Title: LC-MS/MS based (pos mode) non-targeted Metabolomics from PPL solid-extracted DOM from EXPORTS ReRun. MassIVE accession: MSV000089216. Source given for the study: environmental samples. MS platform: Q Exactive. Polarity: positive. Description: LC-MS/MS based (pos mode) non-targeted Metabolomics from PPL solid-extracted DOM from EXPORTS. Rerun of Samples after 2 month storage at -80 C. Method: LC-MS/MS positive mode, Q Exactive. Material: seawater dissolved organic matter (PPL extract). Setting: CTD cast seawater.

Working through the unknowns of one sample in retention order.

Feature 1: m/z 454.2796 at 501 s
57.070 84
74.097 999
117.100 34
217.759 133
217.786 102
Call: Fragments with one fitting formula: 74.097 C4H12N+, 57.070 C4H9+. Ranked ion formulas (unconfirmed): C24H40NO7+ 0.42. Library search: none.

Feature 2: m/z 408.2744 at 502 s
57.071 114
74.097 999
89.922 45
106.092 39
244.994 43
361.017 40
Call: Fragments: 74.097 C4H12N+, 57.071 C4H9+. Ion formula probably C23H38NO5+. Estimated probability 0.73.

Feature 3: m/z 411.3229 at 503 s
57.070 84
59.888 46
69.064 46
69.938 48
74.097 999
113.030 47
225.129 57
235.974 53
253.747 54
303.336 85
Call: Fragments with one fitting formula: 74.097 C4H12N+, 57.070 C4H9+. No confident formula. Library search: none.
